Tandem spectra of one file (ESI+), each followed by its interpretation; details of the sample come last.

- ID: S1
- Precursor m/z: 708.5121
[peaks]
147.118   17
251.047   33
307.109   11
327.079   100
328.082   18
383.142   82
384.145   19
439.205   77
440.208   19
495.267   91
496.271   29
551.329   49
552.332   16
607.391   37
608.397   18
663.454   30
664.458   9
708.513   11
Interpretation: Precursor loses C2H7N to 663.454. Small ions: 147.118 C11H15+. Formula candidates: C37H76NO7P2+, score 0.09. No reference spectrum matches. RT = 417 s

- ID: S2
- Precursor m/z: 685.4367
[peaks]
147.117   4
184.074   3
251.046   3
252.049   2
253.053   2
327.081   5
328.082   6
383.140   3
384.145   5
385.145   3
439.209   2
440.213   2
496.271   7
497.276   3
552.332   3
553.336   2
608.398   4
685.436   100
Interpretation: No formula scored well. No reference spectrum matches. RT = 417 s

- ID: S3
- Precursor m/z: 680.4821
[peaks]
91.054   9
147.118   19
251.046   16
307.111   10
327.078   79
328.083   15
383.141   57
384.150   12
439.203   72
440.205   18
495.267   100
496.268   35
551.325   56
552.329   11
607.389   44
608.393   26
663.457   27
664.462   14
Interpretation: Tentative composition C42H67NO4P+. Class: Organic phosphoric acids and derivatives. RT = 418 s.
Peak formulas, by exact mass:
- 91.054 C7H7+
- 147.118 C11H15+
- 251.046 C12H12O4P+
- 327.078 C18H16O4P+
- 383.141 C22H24O4P+
- 439.203 C26H32O4P+
- 495.267 C30H40O4P+
- 607.389 C38H56O4P+ (C4H11N lost)
- 608.393 C37H55NO4P+ (C5H12 lost)
- 663.457 C42H64O4P+ (NH3 lost)

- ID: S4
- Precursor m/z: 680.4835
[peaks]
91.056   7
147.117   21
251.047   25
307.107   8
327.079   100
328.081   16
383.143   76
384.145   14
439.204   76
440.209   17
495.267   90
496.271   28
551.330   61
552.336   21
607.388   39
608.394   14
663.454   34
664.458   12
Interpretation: [M+NH4]+ of C42H63O4P, probably Tris(2,4-di-tert-butylphenyl)phosphate, CC(C)(C)c1ccc(OP(=O)(Oc2ccc(C(C)(C)C)cc2C(C)(C)C)Oc2ccc(C(C)(C)C)cc2C(C)(C)C)c(C(C)(C)C)c1. RT = 419 s.
Chance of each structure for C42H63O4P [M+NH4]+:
- Tris(2,4-di-tert-butylphenyl)phosphate, CC(C)(C)c1ccc(OP(=O)(Oc2ccc(C(C)(C)C)cc2C(C)(C)C)Oc2ccc(C(C)(C)C)cc2C(C)(C)C)c(C(C)(C)C)c1: 71%
- not listed: 29%
Peak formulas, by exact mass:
- 91.056 C7H7+
- 147.117 C11H15+
- 251.047 C12H12O4P+
- 383.143 C22H24O4P+
- 439.204 C26H32O4P+
- 495.267 C30H40O4P+
- 551.330 C34H48O4P+
- 607.388 C38H56O4P+ (C4H11N lost)
- 663.454 C42H64O4P+ (NH3 lost)

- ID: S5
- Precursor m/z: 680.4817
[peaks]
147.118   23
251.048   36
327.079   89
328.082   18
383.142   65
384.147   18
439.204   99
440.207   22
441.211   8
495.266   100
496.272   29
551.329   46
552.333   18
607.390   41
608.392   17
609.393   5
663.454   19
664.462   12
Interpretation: [M+NH4]+ of C42H63O4P, probably Tris(2,4-di-tert-butylphenyl)phosphate, CC(C)(C)c1ccc(OP(=O)(Oc2ccc(C(C)(C)C)cc2C(C)(C)C)Oc2ccc(C(C)(C)C)cc2C(C)(C)C)c(C(C)(C)C)c1. Class: Organic phosphoric acids and derivatives. RT = 421 s.
Chance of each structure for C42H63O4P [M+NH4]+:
- Tris(2,4-di-tert-butylphenyl)phosphate, CC(C)(C)c1ccc(OP(=O)(Oc2ccc(C(C)(C)C)cc2C(C)(C)C)Oc2ccc(C(C)(C)C)cc2C(C)(C)C)c(C(C)(C)C)c1: 71%
- not listed: 29%
Peak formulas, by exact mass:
- 147.118 C11H15+
- 383.142 C22H24O4P+
- 439.204 C26H32O4P+
- 495.266 C30H40O4P+
- 551.329 C34H48O4P+
- 607.390 C38H56O4P+ (C4H11N lost)
- 663.454 C42H64O4P+ (NH3 lost)

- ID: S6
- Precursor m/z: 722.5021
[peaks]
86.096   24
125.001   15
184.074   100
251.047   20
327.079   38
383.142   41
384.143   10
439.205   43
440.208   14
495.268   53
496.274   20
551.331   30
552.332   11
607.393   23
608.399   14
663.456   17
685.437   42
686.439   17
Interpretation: Tentative composition C37H73NO10P+. A better scan would help confirm this. RT = 422 s

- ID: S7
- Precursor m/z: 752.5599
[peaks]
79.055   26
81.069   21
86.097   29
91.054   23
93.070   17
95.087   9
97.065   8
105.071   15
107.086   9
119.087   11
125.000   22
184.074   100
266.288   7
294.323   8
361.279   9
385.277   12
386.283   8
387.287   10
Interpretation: Tentative composition C43H79NO7P+. RT = 434 s.
Peak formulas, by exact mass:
- 79.055 C6H7+
- 81.069 C6H9+
- 86.097 C5H12N+
- 91.054 C7H7+
- 93.070 C7H9+
- 95.087 C7H11+
- 97.065 C6H9O+
- 105.071 C8H9+
- 107.086 C8H11+
- 119.087 C9H11+
- 385.277 C25H37O3+
- 387.287 C25H39O3+

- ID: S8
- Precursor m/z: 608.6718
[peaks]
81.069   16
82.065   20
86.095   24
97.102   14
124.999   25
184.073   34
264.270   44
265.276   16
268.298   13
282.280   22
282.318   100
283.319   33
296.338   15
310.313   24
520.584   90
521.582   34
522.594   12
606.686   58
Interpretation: Small ions: 97.102 C7H13+, 86.095 C5H12N+, 82.065 C5H8N+. No formula scored well. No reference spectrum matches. RT = 437 s

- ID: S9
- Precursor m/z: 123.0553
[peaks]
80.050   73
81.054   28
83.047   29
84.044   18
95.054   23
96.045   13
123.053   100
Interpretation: Precursor loses HCN to 96.045, HNCO to 80.050. Small ions: 80.050 C5H6N+. No formula scored well. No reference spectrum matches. RT = 438 s

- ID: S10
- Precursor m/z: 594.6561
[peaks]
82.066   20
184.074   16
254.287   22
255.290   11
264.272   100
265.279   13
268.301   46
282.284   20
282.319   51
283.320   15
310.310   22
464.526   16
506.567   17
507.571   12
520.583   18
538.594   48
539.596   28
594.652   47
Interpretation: Precursor loses C4H8 to 538.594. Small ions: 82.066 C5H8N+. No formula scored well. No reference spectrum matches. RT = 440 s

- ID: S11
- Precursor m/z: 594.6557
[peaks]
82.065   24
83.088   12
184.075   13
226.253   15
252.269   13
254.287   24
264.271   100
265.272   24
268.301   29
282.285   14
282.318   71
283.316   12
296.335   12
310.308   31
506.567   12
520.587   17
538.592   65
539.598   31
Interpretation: Ion formula C40H84NO+; adduct and structure open. RT = 441 s

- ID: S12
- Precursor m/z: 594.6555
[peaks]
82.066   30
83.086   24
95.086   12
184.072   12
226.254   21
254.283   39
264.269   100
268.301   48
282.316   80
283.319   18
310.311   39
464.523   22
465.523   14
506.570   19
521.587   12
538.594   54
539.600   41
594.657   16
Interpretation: Ion formula C40H84NO+; adduct and structure open. A better scan would help confirm this. RT = 442 s.
Peak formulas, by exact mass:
- 83.086 C6H11+
- 95.086 C7H11+
- 226.254 C15H32N+
- 254.283 C17H36N+
- 268.301 C18H38N+
- 282.316 C19H40N+
- 464.523 C32H66N+
- 506.570 C35H72N+ (C5H12O lost)
- 538.594 C36H76NO+ (C4H8 lost)
- 594.657 precursor

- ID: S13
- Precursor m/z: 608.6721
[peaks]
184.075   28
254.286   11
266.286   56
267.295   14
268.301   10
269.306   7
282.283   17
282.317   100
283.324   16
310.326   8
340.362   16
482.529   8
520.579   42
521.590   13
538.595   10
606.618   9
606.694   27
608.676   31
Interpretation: Tentative composition C41H86NO+. A better scan would help confirm this. RT = 445 s.
Peak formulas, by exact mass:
- 254.286 C17H36N+
- 266.286 C18H36N+
- 268.301 C18H38N+
- 282.317 C19H40N+
- 482.529 C32H68NO+
- 520.579 C36H74N+ (C5H12O lost)
- 538.595 C36H76NO+ (C5H10 lost)
- 608.676 precursor

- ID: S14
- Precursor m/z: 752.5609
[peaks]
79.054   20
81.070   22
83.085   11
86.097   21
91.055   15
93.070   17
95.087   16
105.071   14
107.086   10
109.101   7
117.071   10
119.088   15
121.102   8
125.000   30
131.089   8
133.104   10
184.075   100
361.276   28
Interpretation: Ion formula C43H79NO7P+; adduct and structure open. Class: Glycerophospholipids. A better scan would help confirm this. RT = 446 s.
Peak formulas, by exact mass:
- 79.054 C6H7+
- 81.070 C6H9+
- 83.085 C6H11+
- 86.097 C5H12N+
- 91.055 C7H7+
- 93.070 C7H9+
- 95.087 C7H11+
- 105.071 C8H9+
- 107.086 C8H11+
- 109.101 C8H13+
- 117.071 C9H9+
- 121.102 C9H13+
- 361.276 C23H37O3+

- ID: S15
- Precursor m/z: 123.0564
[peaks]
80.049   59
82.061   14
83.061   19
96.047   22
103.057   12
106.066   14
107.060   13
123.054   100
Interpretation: Tentative composition C6H7N2O+. A better scan would help confirm this. RT = 447 s.
Chance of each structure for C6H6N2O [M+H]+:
- Nicotinamide, NC(=O)c1cccnc1: 36%
- Isonicotinamide, NC(=O)c1ccncc1: 9%
- 5H-imidazo[2,1-b][1,3]oxazine, C1=COc2nccn2C1: 5%
- not listed: 50%
Peak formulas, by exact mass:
- 80.049 C5H6N+ (HNCO lost)
- 123.054 precursor

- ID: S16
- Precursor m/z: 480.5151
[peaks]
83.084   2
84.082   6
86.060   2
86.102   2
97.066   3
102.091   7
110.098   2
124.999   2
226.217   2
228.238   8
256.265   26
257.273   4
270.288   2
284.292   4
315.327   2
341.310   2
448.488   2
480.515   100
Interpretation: Ion C32H66NO+, likely [M+H]+ of C32H65NO; structure open. Class: Fatty Acyls. RT = 448 s.
Chance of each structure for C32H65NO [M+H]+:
- N-hexadecylhexadecanamide, CCCCCCCCCCCCCCCCNC(=O)CCCCCCCCCCCCCCC: 41%
- N-octadecyltetradecanamide, CCCCCCCCCCCCCCCCCCNC(=O)CCCCCCCCCCCCC: 14%
- not listed: 45%
Peak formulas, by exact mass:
- 84.082 C5H10N+
- 86.060 C4H8NO+
- 97.066 C6H9O+
- 102.091 C5H12NO+
- 110.098 C7H12N+
- 226.217 C14H28NO+
- 256.265 C16H34NO+
- 448.488 C31H62N+ (CH4O lost)
- 480.515 precursor

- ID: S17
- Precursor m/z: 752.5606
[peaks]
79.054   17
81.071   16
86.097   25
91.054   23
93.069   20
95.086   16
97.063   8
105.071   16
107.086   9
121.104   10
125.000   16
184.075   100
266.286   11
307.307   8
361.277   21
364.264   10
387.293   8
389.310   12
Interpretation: Ion formula C43H79NO7P+; adduct and structure open. Class: Glycerophospholipids. A better scan would help confirm this. RT = 448 s.
Peak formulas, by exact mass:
- 79.054 C6H7+
- 81.071 C6H9+
- 86.097 C5H12N+
- 91.054 C7H7+
- 93.069 C7H9+
- 95.086 C7H11+
- 105.071 C8H9+
- 107.086 C8H11+
- 266.286 C18H36N+

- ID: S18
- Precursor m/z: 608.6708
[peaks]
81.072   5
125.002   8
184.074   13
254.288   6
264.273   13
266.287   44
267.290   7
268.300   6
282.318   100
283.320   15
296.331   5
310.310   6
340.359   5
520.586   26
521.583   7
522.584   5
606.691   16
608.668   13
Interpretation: Tentative composition C41H86NO+. A better scan would help confirm this. RT = 448 s.
Peak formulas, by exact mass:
- 268.300 C18H38N+
- 282.318 C19H40N+
- 296.331 C20H42N+
- 340.359 C22H46NO+
- 520.586 C36H74N+ (C5H12O lost)
- 608.668 precursor

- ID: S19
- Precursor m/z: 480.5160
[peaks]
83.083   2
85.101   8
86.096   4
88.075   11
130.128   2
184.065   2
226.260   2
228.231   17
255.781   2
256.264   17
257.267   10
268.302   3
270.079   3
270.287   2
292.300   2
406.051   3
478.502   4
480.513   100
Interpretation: Tentative composition C32H66NO+. RT = 449 s.
Chance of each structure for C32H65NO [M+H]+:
- N-hexadecylhexadecanamide, CCCCCCCCCCCCCCCCNC(=O)CCCCCCCCCCCCCCC: 30%
- N-octadecyltetradecanamide, CCCCCCCCCCCCCCCCCCNC(=O)CCCCCCCCCCCCC: 14%
- not listed: 56%
Peak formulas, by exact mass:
- 85.101 C6H13+
- 86.096 C5H12N+
- 88.075 C4H10NO+
- 228.231 C14H30NO+
- 256.264 C16H34NO+
- 268.302 C18H38N+
- 480.513 precursor

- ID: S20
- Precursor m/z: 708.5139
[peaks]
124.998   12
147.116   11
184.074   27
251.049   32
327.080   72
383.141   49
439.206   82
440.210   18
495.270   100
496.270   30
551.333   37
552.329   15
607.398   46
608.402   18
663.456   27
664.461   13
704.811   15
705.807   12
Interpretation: Precursor loses C2H7N to 663.456. No formula scored well. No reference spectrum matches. RT = 449 s

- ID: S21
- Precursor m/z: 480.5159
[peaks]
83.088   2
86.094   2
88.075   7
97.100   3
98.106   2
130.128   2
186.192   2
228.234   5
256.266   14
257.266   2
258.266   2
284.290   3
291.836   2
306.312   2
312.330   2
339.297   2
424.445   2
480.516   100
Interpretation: Tentative composition C32H66NO+. RT = 450 s.
Chance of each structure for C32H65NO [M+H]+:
- N-hexadecylhexadecanamide, CCCCCCCCCCCCCCCCNC(=O)CCCCCCCCCCCCCCC: 30%
- N-octadecyltetradecanamide, CCCCCCCCCCCCCCCCCCNC(=O)CCCCCCCCCCCCC: 7%
- not listed: 63%
Peak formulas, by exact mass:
- 88.075 C4H10NO+
- 97.100 C7H13+
- 228.234 C14H30NO+
- 256.266 C16H34NO+
- 480.516 precursor

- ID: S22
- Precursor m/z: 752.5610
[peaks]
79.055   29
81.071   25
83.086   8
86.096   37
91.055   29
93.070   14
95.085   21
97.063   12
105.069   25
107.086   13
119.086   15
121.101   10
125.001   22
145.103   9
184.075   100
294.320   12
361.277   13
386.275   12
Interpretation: Tentative composition C43H79NO7P+. RT = 451 s.
Peak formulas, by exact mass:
- 79.055 C6H7+
- 81.071 C6H9+
- 83.086 C6H11+
- 86.096 C5H12N+
- 91.055 C7H7+
- 93.070 C7H9+
- 95.085 C7H11+
- 105.069 C8H9+
- 107.086 C8H11+
- 119.086 C9H11+
- 121.101 C9H13+
- 361.277 C23H37O3+

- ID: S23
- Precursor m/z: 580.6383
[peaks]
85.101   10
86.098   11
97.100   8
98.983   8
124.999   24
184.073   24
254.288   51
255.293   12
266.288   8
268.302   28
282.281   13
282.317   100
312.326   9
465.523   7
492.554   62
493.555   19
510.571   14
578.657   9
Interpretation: Tentative composition C39H82NO+. RT = 455 s.
Peak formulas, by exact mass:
- 85.101 C6H13+
- 268.302 C18H38N+
- 282.317 C19H40N+
- 312.326 C20H42NO+
- 492.554 C34H70N+ (C5H12O lost)

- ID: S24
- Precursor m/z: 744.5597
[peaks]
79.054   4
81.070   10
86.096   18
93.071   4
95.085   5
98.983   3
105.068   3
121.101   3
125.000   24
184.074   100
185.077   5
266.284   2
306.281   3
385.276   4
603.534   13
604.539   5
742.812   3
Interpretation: Ion formula C41H79NO8P+; adduct and structure open. A better scan would help confirm this. RT = 456 s.
Peak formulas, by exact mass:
- 79.054 C6H7+
- 81.070 C6H9+
- 86.096 C5H12N+
- 93.071 C7H9+
- 95.085 C7H11+
- 385.276 C25H37O3+
- 603.534 C39H71O4+

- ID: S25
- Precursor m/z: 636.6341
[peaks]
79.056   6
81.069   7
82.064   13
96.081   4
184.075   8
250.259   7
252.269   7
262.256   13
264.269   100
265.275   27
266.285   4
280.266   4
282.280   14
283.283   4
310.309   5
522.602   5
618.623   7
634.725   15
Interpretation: A weak lead: Cer 41:1;O2, C41H81NO3, [M+H]+. RT = 458 s.
Peak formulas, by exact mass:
- 79.056 C6H7+
- 81.069 C6H9+
- 82.064 C5H8N+
- 252.269 C17H34N+
- 264.269 C18H34N+
- 266.285 C18H36N+
- 282.280 C18H36NO+
- 310.309 C20H40NO+
- 522.602 C36H76N+
- 618.623 C41H80NO2+ (H2O lost)

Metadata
Source: Mus musculus
Instrument: maXis
Study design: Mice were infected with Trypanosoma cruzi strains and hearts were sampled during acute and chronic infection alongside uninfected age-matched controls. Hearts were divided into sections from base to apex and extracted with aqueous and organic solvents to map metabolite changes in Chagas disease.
Material: heart tissue
Health: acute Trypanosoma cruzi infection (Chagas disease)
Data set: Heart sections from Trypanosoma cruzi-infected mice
